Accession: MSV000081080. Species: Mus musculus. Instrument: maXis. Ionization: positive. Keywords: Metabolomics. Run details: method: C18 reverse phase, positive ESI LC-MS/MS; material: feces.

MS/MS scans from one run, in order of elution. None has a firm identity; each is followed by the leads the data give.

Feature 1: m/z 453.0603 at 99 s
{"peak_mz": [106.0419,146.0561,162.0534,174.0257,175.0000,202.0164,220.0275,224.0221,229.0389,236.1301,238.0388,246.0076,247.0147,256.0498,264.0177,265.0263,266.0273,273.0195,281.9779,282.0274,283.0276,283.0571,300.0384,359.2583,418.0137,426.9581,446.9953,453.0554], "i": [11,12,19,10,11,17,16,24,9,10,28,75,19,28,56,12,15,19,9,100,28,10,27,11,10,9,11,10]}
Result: Tentative formulas, best first: C18H17N2O10S+, score 0.13. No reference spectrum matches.

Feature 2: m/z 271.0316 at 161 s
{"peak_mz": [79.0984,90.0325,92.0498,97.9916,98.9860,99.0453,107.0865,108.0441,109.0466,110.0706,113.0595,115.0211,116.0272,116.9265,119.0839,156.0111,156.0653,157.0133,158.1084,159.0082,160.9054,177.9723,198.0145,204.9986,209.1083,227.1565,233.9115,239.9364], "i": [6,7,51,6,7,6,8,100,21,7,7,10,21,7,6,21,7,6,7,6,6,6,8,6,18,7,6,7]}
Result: Tentatively sulfamethizole, Cc1nnc(NS(=O)(=O)c2ccc(N)cc2)s1 (C9H10N4O2S2, [M+H]+). Likely class: Benzene and substituted derivatives.
Chance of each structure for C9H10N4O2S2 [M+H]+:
- sulfamethizole, Cc1nnc(NS(=O)(=O)c2ccc(N)cc2)s1, p=0.58
- Sulfamethazole, Cc1nnc(N=S(=O)(O)c2ccc(N)cc2)s1, p=0.04
- 4-hydrazinyl-N-(1,3-thiazol-2-yl)benzenesulfonamide, NNc1ccc(S(=O)(=O)Nc2nccs2)cc1, p=0.03
- not listed, p=0.35
Annotated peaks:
- m/z 90.0325 C6H4N+ loss of C3H7N3O2S2
- m/z 92.0498 C6H6N+ loss of C3H5N3O2S2
- m/z 99.0453 C5H7O2+ loss of C4H4N4S2
- m/z 108.0441 C6H6NO+ loss of C3H5N3OS2
- m/z 110.0706 C5H8N3+ loss of C4H3NO2S2
- m/z 113.0595 C6H9O2+ loss of C3H2N4S2
- m/z 115.0211 C5H7OS+ loss of C4H4N4OS
- m/z 116.0272 C3H6N3S+ loss of C6H5NO2S
- m/z 156.0111 C6H6NO2S+ loss of C3H5N3S
- m/z 198.0145 C7H8N3S2+ loss of C2H3NO2

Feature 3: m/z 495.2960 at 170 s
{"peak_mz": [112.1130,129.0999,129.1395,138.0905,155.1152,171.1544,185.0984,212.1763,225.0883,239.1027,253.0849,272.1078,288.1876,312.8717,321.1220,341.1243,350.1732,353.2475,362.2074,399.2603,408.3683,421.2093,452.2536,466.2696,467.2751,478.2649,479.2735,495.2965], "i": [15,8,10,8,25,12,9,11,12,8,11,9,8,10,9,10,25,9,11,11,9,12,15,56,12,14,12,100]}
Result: Ion C28H39N4O4+, likely [M+H]+ of C28H38N4O4; structure open. A better scan would help confirm this.
Chance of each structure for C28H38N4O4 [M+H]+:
- O=C1CC2NCCCNCCCCN(CCCN1)C(=O)CCc1ccc(O)c(c1)Oc1ccc2cc1 (in silico), p=0.11
- O=C1CC2NCCCNCCCCN(CCCN1)C(=O)C(Cc1ccc(O)cc1)c1cc2ccc1O (in silico), p=0.03
- not listed, p=0.86
Annotated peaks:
- m/z 112.1130 C7H14N+
- m/z 129.1395 C7H17N2+
- m/z 138.0905 C8H12NO+
- m/z 212.1763 C11H22N3O+
- m/z 225.0883 C10H13N2O4+
- m/z 239.1027 C11H15N2O4+
- m/z 253.0849 C16H13O3+
- m/z 272.1078 C19H14NO+
- m/z 321.1220 C19H17N2O3+ loss of C9H22N2O
- m/z 341.1243 C17H17N4O4+ loss of C11H22
- m/z 350.1732 C22H24NO3+ loss of C6H15N3O
- m/z 353.2475 C24H33O2+ loss of C4H6N4O2
- m/z 362.2074 C19H28N3O4+ loss of C9H11N
- m/z 421.2093 C25H29N2O4+ loss of C3H10N2
- m/z 452.2536 C26H34N3O4+ loss of C2H5N
- m/z 466.2696 C27H36N3O4+ loss of CH3N
- m/z 495.2965 precursor

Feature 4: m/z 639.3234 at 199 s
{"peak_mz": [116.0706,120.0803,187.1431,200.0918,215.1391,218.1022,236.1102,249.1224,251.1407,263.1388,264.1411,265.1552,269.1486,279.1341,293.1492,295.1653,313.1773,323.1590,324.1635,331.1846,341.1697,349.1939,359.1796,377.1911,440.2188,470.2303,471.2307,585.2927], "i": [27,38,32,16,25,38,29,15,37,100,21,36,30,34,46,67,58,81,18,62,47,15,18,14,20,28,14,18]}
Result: Best ion formula, uncertain: C30H47N4O11+.
Chance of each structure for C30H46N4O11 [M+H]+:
- CC(C)CC(NC(=O)C(NCC(=O)C(O)C(O)C(O)CO)C(C)O)C(=O)NC(Cc1ccccc1)C(=O)N1CCCC1C(=O)O (in silico), p=0.14
- not listed, p=0.86
Annotated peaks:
- m/z 116.0706 C5H10NO2+
- m/z 120.0803 C8H10N+
- m/z 187.1431 C9H19N2O2+
- m/z 200.0918 C9H14NO4+
- m/z 215.1391 C10H19N2O3+
- m/z 218.1022 C9H16NO5+
- m/z 249.1224 C13H17N2O3+
- m/z 251.1407 C13H19N2O3+
- m/z 263.1388 C14H19N2O3+
- m/z 265.1552 C14H21N2O3+
- m/z 269.1486 C13H21N2O4+
- m/z 279.1341 C14H19N2O4+
- m/z 293.1492 C15H21N2O4+
- m/z 295.1653 C15H23N2O4+
- m/z 323.1590 C16H23N2O5+
- m/z 341.1697 C16H25N2O6+
- m/z 377.1911 C16H29N2O8+
- m/z 585.2927 C30H41N4O8+ loss of 3 H2O

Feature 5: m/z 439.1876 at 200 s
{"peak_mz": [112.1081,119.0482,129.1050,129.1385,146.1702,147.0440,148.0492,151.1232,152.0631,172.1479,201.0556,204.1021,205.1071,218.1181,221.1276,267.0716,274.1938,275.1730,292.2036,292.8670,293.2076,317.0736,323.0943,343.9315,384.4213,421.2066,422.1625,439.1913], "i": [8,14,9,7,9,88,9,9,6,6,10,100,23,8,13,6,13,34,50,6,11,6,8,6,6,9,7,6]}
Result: Best ion formula, uncertain: C24H27N2O6+. A better scan would help confirm this.
Annotated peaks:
- m/z 119.0482 C8H7O+
- m/z 129.1385 C7H17N2+
- m/z 147.0440 C9H7O2+
- m/z 151.1232 C9H15N2+
- m/z 201.0556 C12H9O3+
- m/z 204.1021 C12H14NO2+
- m/z 218.1181 C13H16NO2+
- m/z 221.1276 C12H17N2O2+
- m/z 292.2036 C21H26N+ loss of C3HNO6
- m/z 422.1625 C24H24NO6+ loss of NH3
- m/z 439.1913 precursor

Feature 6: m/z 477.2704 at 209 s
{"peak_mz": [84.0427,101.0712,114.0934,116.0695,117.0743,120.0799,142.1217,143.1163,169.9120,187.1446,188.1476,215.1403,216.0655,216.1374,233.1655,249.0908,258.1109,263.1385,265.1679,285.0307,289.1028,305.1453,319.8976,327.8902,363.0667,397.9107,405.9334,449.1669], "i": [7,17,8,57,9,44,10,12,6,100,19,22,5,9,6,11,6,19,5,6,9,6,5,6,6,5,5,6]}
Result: Best ion formula, uncertain: C24H37N4O6+.
Annotated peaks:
- m/z 101.0712 C4H9N2O+
- m/z 120.0799 C8H10N+
- m/z 142.1217 C8H16NO+
- m/z 187.1446 C9H19N2O2+
- m/z 215.1403 C10H19N2O3+
- m/z 216.0655 C12H10NO3+
- m/z 216.1374 C14H18NO+
- m/z 233.1655 C14H21N2O+
- m/z 249.0908 C17H13O2+
- m/z 263.1385 C14H19N2O3+
- m/z 305.1453 C11H21N4O6+ loss of C13H16

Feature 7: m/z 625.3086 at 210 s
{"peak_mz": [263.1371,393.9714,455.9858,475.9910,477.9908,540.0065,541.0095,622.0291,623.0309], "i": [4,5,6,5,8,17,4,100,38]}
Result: Best ion formula, uncertain: C29H45N4O11+. A better scan would help confirm this. Some main peaks are unassigned, so the spectrum may be mixed.

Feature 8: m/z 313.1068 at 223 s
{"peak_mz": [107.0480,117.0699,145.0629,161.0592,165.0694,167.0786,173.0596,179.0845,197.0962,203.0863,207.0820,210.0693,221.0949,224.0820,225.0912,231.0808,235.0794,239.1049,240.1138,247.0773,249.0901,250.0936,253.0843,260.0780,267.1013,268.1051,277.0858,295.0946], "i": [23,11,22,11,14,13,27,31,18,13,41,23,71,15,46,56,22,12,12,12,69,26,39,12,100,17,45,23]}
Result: Ion C18H17O5+, likely [M+H]+ of C18H16O5; structure open.
Annotated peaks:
- m/z 107.0480 C7H7O+
- m/z 117.0699 C9H9+ loss of C9H8O5
- m/z 161.0592 C10H9O2+ loss of C8H8O3
- m/z 165.0694 C13H9+ loss of C5H8O5
- m/z 173.0596 C11H9O2+ loss of C7H8O3
- m/z 179.0845 C14H11+ loss of C4H6O5
- m/z 197.0962 C14H13O+ loss of C4H4O4
- m/z 203.0863 C16H11+ loss of C2H6O5
- m/z 207.0820 C15H11O+ loss of C3H6O4
- m/z 221.0949 C16H13O+ loss of C2H4O4
- m/z 225.0912 C15H13O2+ loss of C3H4O3
- m/z 231.0808 C17H11O+ loss of CH6O4
- m/z 239.1049 C16H15O2+ loss of C2H2O3
- m/z 247.0773 C17H11O2+ loss of CH6O3
- m/z 249.0901 C17H13O2+ loss of CH2O2 + H2O
- m/z 253.0843 C16H13O3+ loss of C2H4O2
- m/z 267.1013 C17H15O3+ loss of CH2O2
- m/z 277.0858 C18H13O3+ loss of 2 H2O
- m/z 295.0946 C18H15O4+ loss of H2O

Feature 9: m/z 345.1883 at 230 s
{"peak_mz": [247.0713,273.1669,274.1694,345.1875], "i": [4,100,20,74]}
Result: Ion C15H30NaO7+, likely [M+Na]+ of C15H30O7; structure open. A better scan would help confirm this.
Chance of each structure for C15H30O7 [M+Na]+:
- CC(O)COC(C)COC(C)COC(C)COCCC(=O)O, p=0.20
- CC(O)COC(C)COC(C)COC(C)COC(C)C(=O)O (in silico), p=0.11
- CCCCOCCOCCOCCOCCOCCC(=O)O, p=0.06
- not listed, p=0.63
Annotated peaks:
- m/z 273.1669 C12H26NaO5+ loss of C3H4O2
- m/z 345.1875 precursor

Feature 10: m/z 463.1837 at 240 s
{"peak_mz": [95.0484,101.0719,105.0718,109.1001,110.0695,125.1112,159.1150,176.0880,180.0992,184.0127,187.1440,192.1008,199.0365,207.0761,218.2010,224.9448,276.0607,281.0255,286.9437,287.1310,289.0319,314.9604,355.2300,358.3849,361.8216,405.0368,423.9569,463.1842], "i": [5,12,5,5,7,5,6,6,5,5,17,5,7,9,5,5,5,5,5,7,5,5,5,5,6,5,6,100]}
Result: Tentatively Diferuloyl putrescine, COc1cc(C=CC(=O)NCCCCNC(=O)C=Cc2ccc(O)c(OC)c2)ccc1O (C24H28N2O6, [M+Na]+). This ion alone may not settle the call.
Annotated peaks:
- m/z 95.0484 C6H7O+
- m/z 101.0719 C4H9N2O+
- m/z 180.0992 C8H15NNaO2+
- m/z 187.1440 C9H19N2O2+
- m/z 207.0761 C10H11N2O3+
- m/z 463.1842 precursor

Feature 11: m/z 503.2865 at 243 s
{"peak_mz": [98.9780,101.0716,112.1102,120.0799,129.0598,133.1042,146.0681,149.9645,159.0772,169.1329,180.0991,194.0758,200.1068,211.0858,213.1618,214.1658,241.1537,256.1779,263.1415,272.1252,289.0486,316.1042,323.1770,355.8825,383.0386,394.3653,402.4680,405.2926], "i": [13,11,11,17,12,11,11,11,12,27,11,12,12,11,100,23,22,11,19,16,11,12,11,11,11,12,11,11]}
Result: The ion is C26H39N4O6+. A better scan would help confirm this.

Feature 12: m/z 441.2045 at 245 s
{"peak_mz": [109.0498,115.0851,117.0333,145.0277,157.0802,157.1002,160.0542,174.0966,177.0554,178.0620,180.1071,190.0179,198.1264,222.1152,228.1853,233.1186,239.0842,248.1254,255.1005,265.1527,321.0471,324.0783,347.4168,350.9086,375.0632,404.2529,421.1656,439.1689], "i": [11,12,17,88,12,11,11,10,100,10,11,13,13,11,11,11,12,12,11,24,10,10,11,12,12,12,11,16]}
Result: Likely Diferuloyl putrescine, COc1cc(C=CC(=O)NCCCCNC(=O)C=Cc2ccc(O)c(OC)c2)ccc1O or a close isomer (C24H28N2O6, [M+H]+).
Chance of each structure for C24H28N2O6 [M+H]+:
- Diferuloyl putrescine, COc1cc(C=CC(=O)NCCCCNC(=O)C=Cc2ccc(O)c(OC)c2)ccc1O, p=0.45
- COc1ccc(C=CC(=O)NCCCCNC(=O)C=Cc2ccc(OC)c(O)c2)cc1O, p=0.06
- not listed, p=0.49
Annotated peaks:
- m/z 109.0498 C3H9O4+
- m/z 117.0333 C8H5O+
- m/z 145.0277 C9H5O2+
- m/z 157.1002 C12H13+
- m/z 177.0554 C10H9O3+
- m/z 198.1264 C14H16N+
- m/z 233.1186 C14H17O3+
- m/z 239.0842 C19H11+
- m/z 255.1005 C16H15O3+ loss of C8H14N2O3
- m/z 265.1527 C14H21N2O3+ loss of C10H8O3

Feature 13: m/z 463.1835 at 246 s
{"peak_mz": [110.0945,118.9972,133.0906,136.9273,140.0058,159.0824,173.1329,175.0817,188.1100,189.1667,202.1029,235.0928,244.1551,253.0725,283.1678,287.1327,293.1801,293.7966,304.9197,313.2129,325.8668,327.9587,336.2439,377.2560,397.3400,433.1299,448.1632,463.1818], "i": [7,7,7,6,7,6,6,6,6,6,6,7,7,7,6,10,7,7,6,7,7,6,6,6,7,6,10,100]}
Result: Best ion formula, uncertain: C24H28N2NaO6+. This ion alone may not settle the call.

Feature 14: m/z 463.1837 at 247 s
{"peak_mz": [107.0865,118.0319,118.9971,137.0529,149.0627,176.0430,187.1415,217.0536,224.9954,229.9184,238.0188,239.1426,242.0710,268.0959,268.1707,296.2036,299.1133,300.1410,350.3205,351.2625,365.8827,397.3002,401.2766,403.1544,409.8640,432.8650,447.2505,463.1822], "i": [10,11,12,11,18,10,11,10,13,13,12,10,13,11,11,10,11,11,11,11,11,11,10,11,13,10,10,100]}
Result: Best ion formula, uncertain: C24H28N2NaO6+. This ion alone may not settle the call.

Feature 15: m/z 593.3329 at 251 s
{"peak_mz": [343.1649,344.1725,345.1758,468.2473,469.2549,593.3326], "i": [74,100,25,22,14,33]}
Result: Ion C33H45N4O6+, likely [M+H]+ of C33H44N4O6; structure open. Likely class: Tetrapyrroles and derivatives.
Chance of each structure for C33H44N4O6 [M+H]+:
- CCC1=C(C)C(=O)NC1CC1=NC(=Cc2[nH]c(CC3NC(=O)C(CC)C3C)c(C)c2CCC(=O)O)C(CCC(=O)O)=C1C (in silico), p=0.12
- CCC=C(C)C(Cc1[nH]c(C=C2N=C(CC3NC(=O)C(C)=C3CC)C(C)=C2CCC(=O)O)c(CCC(=O)O)c1C)NC=O, p=0.04
- not listed, p=0.84
Annotated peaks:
- m/z 343.1649 C19H23N2O4+
- m/z 468.2473 C26H34N3O5+ loss of C7H11NO
- m/z 469.2549 C28H37O6+ loss of C5H8N4
- m/z 593.3326 precursor

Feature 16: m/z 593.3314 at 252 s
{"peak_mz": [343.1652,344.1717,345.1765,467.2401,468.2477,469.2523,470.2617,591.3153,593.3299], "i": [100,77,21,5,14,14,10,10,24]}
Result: Ion C33H45N4O6+, likely [M+H]+ of C33H44N4O6; structure open. Likely class: Tetrapyrroles and derivatives.
Chance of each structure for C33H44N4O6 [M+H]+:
- CCC1=C(C)C(=O)NC1CC1=NC(=Cc2[nH]c(CC3NC(=O)C(CC)C3C)c(C)c2CCC(=O)O)C(CCC(=O)O)=C1C (in silico), p=0.12
- CCC=C(C)C(Cc1[nH]c(C=C2N=C(CC3NC(=O)C(C)=C3CC)C(C)=C2CCC(=O)O)c(CCC(=O)O)c1C)NC=O, p=0.04
- not listed, p=0.84
Annotated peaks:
- m/z 343.1652 C19H23N2O4+
- m/z 467.2401 C28H35O6+ loss of C5H10N4
- m/z 468.2477 C26H34N3O5+ loss of C7H11NO
- m/z 469.2523 C30H33N2O3+ loss of C3H12N2O3
- m/z 470.2617 C26H36N3O5+ loss of C7H9NO
- m/z 593.3299 precursor

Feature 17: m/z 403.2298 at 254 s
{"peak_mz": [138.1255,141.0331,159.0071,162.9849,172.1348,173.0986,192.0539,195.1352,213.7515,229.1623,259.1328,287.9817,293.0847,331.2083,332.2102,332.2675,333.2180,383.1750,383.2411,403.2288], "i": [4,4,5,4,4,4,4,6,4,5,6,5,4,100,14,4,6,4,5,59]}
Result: Ion C18H36NaO8+, likely [M+Na]+ of C18H36O8; structure open. A better scan would help confirm this.
Chance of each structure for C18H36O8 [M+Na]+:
- CCC(C)COCCOCCOCCOCCOCCOCCC(=O)O, p=0.22
- CC(O)COC(C)COC(C)COC(C)COC(C)COCCC(=O)O, p=0.21
- CCCCCOCCOCCOCCOCCOCCOCCC(=O)O, p=0.04
- not listed, p=0.53
Annotated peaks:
- m/z 162.9849 C2H4NaO7+
- m/z 195.1352 C10H20NaO2+
- m/z 331.2083 C15H32NaO6+ loss of C3H4O2
- m/z 403.2288 precursor

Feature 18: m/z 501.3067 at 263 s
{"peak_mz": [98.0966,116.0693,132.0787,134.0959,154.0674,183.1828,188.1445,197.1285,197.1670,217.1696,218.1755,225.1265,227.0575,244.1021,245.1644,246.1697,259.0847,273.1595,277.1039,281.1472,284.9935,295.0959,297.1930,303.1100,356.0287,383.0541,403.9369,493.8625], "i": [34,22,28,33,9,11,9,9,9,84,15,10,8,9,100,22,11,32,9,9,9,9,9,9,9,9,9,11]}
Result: Low-mass fragments fit 116.0693 C5H10NO2+, 98.0966 C6H12N+. No confident formula. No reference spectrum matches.

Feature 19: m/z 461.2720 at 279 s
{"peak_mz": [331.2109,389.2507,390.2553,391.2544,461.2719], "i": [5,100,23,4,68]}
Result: Ion C21H42NaO9+, likely [M+Na]+ of C21H42O9; structure open. A better scan would help confirm this.
Chance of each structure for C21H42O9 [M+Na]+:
- CCCCCCOCCOCCOCCOCCOCCOCCOCCC(=O)O, p=0.35
- CC(O)COC(C)COC(C)COC(C)COC(C)COC(C)COCCC(=O)O, p=0.15
- not listed, p=0.50
